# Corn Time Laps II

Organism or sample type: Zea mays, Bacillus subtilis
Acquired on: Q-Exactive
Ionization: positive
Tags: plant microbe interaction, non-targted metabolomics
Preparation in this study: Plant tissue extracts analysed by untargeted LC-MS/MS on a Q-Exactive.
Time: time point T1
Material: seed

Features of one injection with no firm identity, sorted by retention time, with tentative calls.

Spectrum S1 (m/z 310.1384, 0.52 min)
83.061 27 C4H7N2+
84.044 17 C4H6NO+
85.028 10 C4H5O2+
91.054 13 C7H7+
97.028 24 C5H5O2+
112.039 10 C5H6NO2+
120.081 90 C8H10N+
127.039 20 C6H7O3+
130.065 8 C9H8N+
132.081 73 C9H10N+
136.076 41 C8H10NO+
143.058 16
144.081 10 C10H10N+
161.069 10
162.091 8 C10H12NO+
165.055 16 C9H9O3+
166.086 57 C9H12NO2+
178.086 24 C10H12NO2+
182.081 30 C9H12NO3+
198.091 9 C13H12NO+
202.086 8 C12H12NO2+
213.123 9 C10H17N2O3+ loss of C4H3NO2
244.096 13
246.111 21
247.108 25 C13H15N2O3+ loss of CH5NO2
264.123 75
292.118 100
293.112 16 C14H17N2O5+ loss of NH3
Interpretation: The ion is C14H20N3O5+. Confidence 0.96.

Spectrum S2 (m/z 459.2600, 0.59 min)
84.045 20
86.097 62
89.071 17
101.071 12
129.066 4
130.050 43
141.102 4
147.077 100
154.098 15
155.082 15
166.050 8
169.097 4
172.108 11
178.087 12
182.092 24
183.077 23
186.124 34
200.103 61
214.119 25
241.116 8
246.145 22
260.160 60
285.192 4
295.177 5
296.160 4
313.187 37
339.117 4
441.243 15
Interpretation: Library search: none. No confident formula. By mass alone: 130.050 C5H8NO3+, 101.071 C4H9N2O+, 89.071 C3H9N2O+, 86.097 C5H12N+, 84.045 C4H6NO+. Often a marker: 86.097 (leucine or isoleucine immonium), 84.045 (glutamate or glutamine fragment); isomers are possible.

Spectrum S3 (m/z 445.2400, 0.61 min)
84.045 27 C4H6NO+
86.097 100 C5H12N+
101.071 17 C4H9N2O+
115.087 18 C5H11N2O+
118.086 26 C5H12NO2+
128.082 11 C5H10N3O+
129.066 24 C5H9N2O2+
130.050 28 C5H8NO3+
132.102 16 C6H14NO2+
141.066 10 C6H9N2O2+
143.082 33 C6H11N2O2+
147.076 44 C5H11N2O3+
168.077 13 C7H10N3O2+
169.097 10 C8H13N2O2+
175.108 27 C7H15N2O3+
186.087 35 C7H12N3O3+
214.118 10 C9H16N3O3+
219.134 24
232.129 15 C9H18N3O4+
239.114 14
240.097 14 C10H14N3O4+
257.123 14 C10H17N4O4+
260.160 14 C11H22N3O4+
271.176 10 C12H23N4O3+
299.171 20 C13H23N4O4+
303.167 14 C12H23N4O5+
325.156 16
427.231 31 C18H31N6O6+ loss of H2O
Interpretation: Tentative composition C18H33N6O7+. Confidence 0.58.

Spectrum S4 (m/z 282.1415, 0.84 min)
104.053 11
105.056 4
151.061 2
154.084 6 C6H13NNaO2+
169.058 67 C5H10N2NaO3+
282.142 100 C11H21N3NaO4+ (precursor)
Interpretation: C11H21N3NaO4+; most likely C11H21N3O4 as [M+Na]+. No structure assigned. Another ion of the same compound would help confirm this. Confidence 0.88.

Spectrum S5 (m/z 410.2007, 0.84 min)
116.071 4 C5H10NO2+
123.053 7 C4H8N2NaO+
151.048 6 C5H8N2NaO2+
152.032 4 C5H7NNaO3+
169.059 10 C5H10N2NaO3+
169.133 8 C9H17N2O+
170.137 6 C5H17N5Na+
197.129 6
198.133 5 C6H17N5NaO+
213.124 11
214.127 10 C6H17N5NaO2+
251.111 3
279.106 9 C10H16N4NaO4+
280.090 14 C10H15N3NaO5+
297.116 89 C10H18N4NaO5+
310.175 4
311.178 12
392.191 3
410.201 100 C16H29N5NaO6+ (precursor)
Interpretation: C16H29N5NaO6+; most likely C16H29N5O6 as [M+Na]+. No structure assigned. Another ion of the same compound would help confirm this. Confidence 0.82.

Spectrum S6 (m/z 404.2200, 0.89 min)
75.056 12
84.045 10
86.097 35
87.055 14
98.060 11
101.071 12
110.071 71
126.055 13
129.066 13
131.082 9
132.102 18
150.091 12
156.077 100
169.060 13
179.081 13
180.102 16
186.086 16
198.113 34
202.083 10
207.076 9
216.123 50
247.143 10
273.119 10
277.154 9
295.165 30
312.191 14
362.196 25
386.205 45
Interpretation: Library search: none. Tentative formulas, best first: C21H30N3O5+, score 0.17. By mass alone: 169.060 C7H9N2O3+, 101.071 C4H9N2O+, 87.055 C3H7N2O+, 86.097 C5H12N+, 84.045 C4H6NO+, 75.056 C2H7N2O+. Often a marker: 86.097 (leucine or isoleucine immonium); isomers are possible.

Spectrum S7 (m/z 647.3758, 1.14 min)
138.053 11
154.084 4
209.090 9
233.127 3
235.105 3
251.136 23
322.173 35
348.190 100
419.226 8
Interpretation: Tentative composition C31H49N8O7+. The selected precursor is its M+2 isotope peak. Confidence 0.57.

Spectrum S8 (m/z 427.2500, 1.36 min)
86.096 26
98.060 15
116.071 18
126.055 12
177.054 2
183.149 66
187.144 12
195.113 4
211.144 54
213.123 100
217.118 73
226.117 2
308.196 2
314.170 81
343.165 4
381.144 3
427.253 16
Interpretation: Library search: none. No confident formula. By mass alone: 116.071 C5H10NO2+, 86.096 C5H12N+. Often a marker: 86.096 (leucine or isoleucine immonium); isomers are possible.

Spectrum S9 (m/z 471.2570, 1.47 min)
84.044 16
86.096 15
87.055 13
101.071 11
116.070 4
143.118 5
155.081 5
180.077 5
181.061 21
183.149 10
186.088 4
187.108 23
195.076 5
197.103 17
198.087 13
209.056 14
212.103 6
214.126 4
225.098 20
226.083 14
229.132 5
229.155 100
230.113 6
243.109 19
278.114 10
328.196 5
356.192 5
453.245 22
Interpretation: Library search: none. Tentative formulas, best first: C20H35N6O7+, score 0.16; C23H36N4NaO5+, score 0.11. Mass differences fit H2O to 453.245. By mass alone: 101.071 C4H9N2O+, 87.055 C3H7N2O+, 86.096 C5H12N+, 84.044 C4H6NO+. Often a marker: 84.044 (glutamate or glutamine fragment); isomers are possible.

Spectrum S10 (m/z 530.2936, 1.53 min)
83.061 13 C4H7N2+
84.044 43 C4H6NO+
86.097 63 C5H12N+
101.071 28 C4H9N2O+
110.071 7 C5H8N3+
128.082 27 C5H10N3O+
129.066 32 C5H9N2O2+
136.076 4 C8H10NO+
144.066 51 C6H10NO3+
146.092 19 C5H12N3O2+
161.092 100 C6H13N2O3+
195.077 6 C9H11N2O3+
197.128 4 C10H17N2O2+
200.102 4 C8H14N3O3+
211.119 22 C9H15N4O2+
212.103 5 C9H14N3O3+
220.108 7 C11H14N3O2+
222.086 4
239.114 42
240.098 30
257.124 34
257.148 8
274.176 47
352.198 14
353.184 4
370.210 14 C16H28N5O5+
476.251 4
512.281 40 C22H38N7O7+ loss of H2O
Interpretation: C22H40N7O8+; most likely C22H39N7O8 as [M+H]+. No structure assigned. Confidence 0.86.
Structure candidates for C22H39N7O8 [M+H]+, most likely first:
  0.13 COC(=O)C(CCC(N)=O)NC(=O)C(CC(C)C)NC(=O)C(CCC(N)=O)NC(=O)C(N)CCC(N)=O (in silico)
  0.87 not listed

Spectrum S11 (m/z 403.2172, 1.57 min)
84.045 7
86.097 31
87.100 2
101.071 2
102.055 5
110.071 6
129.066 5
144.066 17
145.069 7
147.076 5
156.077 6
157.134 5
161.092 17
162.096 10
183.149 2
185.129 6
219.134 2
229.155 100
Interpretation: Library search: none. No confident formula. By mass alone: 147.076 C5H11N2O3+, 144.066 C6H10NO3+, 86.097 C5H12N+, 84.045 C4H6NO+. Often a marker: 86.097 (leucine or isoleucine immonium); isomers are possible.

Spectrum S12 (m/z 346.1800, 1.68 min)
84.044 2
86.096 100 C5H12N+
104.053 27 C4H10NS+
120.065 3
144.066 4 C6H10NO3+
148.039 2
149.043 3
157.134 6 C8H17N2O+
162.076 7 C6H12NO4+
169.134 2
181.097 5 C9H13N2O2+
197.148 3
199.180 50 C11H23N2O+
201.105 9 C9H17N2OS+
215.139 95 C10H19N2O3+
227.175 18 C12H23N2O2+
229.101 7 C10H17N2O2S+
233.150 5 C10H21N2O4+
243.133 2
328.222 6
346.180 16 C15H28N3O4S+ (precursor)
Interpretation: C15H28N3O4S+; most likely C15H27N3O4S as [M+H]+. No structure assigned. Confidence 0.82.

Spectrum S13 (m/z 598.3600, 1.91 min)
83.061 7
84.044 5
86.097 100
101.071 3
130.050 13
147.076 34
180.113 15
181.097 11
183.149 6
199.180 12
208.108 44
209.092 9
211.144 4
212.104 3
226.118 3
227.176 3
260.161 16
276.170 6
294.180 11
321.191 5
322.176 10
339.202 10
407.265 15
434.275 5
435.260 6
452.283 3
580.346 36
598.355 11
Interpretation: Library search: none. Tentative formulas, best first: C32H48N5O6+, score 0.21. By mass alone: 130.050 C5H8NO3+, 86.097 C5H12N+, 84.044 C4H6NO+, 83.061 C4H7N2+. Often a marker: 86.097 (leucine or isoleucine immonium); isomers are possible.

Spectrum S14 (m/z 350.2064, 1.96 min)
86.096 27 C5H12N+
87.055 2
104.053 2
116.070 3 C5H10NO2+
120.081 28 C8H10N+
138.053 7
140.068 13
143.082 6 C6H11N2O2+
147.048 2
154.084 8
157.097 11 C7H13N2O2+
159.113 5 C7H15N2O2+
164.074 4
166.086 2
173.129 2 C8H17N2O2+
185.092 8 C8H13N2O3+
191.085 3 C15H11+
207.113 2 C11H15N2O2+
233.127 11 C13H17N2O2+
233.165 17 C14H21N2O+
237.122 13
251.136 50
261.159 3 C15H21N2O2+ loss of C3H7NO2
263.139 10 C14H19N2O3+ loss of C4H9NO
350.205 100 C18H28N3O4+ (precursor)
Interpretation: Tentative composition C18H28N3O4+. A better scan would help confirm this. Confidence 0.89.

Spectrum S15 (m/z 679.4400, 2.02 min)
86.096 18 C5H12N+
98.060 5 C5H8NO+
126.055 6 C6H8NO2+
130.086 51 C6H12NO2+
162.055 5 C9H8NO2+
183.149 57 C10H19N2O+
211.144 87 C11H19N2O2+
227.139 100 C11H19N2O3+
340.223 94 C17H30N3O4+
Interpretation: C34H59N6O8+; most likely C17H29N3O4 as [2M+H]+. No structure assigned. Another ion of the same compound would help confirm this. Confidence 0.71.

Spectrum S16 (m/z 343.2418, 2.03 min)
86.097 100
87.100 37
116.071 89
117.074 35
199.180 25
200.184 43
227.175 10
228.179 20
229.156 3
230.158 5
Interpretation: C17H32N3O4+; most likely C17H31N3O4 as [M+H]+. No structure assigned. The selected precursor is its M+1 isotope peak. Confidence 0.74.

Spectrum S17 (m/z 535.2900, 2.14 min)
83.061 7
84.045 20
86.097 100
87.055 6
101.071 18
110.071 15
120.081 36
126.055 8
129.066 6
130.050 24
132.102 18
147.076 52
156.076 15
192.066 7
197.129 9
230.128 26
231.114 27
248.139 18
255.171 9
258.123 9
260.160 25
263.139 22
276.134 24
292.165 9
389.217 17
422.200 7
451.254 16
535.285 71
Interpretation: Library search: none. Tentative formulas, best first: C30H39N4O5+, score 0.22. By mass alone: 147.076 C5H11N2O3+, 130.050 C5H8NO3+, 120.081 C8H10N+, 101.071 C4H9N2O+, 87.055 C3H7N2O+, 86.097 C5H12N+, 84.045 C4H6NO+, 83.061 C4H7N2+. Often a marker: 120.081 (phenylalanine immonium), 86.097 (leucine or isoleucine immonium), 84.045 (glutamate or glutamine fragment); isomers are possible.

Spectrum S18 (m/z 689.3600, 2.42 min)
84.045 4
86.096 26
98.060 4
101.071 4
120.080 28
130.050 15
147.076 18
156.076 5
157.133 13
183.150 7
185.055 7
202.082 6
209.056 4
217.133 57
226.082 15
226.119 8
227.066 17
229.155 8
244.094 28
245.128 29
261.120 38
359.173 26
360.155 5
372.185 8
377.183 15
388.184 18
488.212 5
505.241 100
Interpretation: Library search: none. No confident formula. By mass alone: 147.076 C5H11N2O3+, 130.050 C5H8NO3+, 120.080 C8H10N+, 86.096 C5H12N+. Often a marker: 120.080 (phenylalanine immonium), 86.096 (leucine or isoleucine immonium); isomers are possible.

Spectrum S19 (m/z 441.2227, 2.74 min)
85.028 2
86.096 31 C5H12N+
110.097 2
120.081 8 C8H10N+
128.107 100 C7H14NO+
164.107 5 C10H14NO+
166.086 9 C9H12NO2+
169.134 4
183.149 4
185.165 2
197.128 3
208.097 6 C11H14NO3+
211.144 4 C11H19N2O2+
213.160 3
230.139 5 C11H20NO4+
244.097 2
275.175 6 C16H23N2O2+
279.170 12 C15H23N2O3+
303.169 4
321.181 38 C17H25N2O4+
328.223 2
357.181 12 C20H25N2O4+ loss of CH8O4
Interpretation: C21H33N2O8+; most likely C21H32N2O8 as [M+H]+. No structure assigned. Likely class: Carboxylic acids and derivatives. Confidence 0.90.
Structure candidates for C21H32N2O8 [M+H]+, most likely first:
  0.11 CC(C)CC(NC1OC(CO)C(O)C(O)C1O)C(=O)NC(Cc1ccccc1)C(=O)O (in silico)
  0.89 not listed
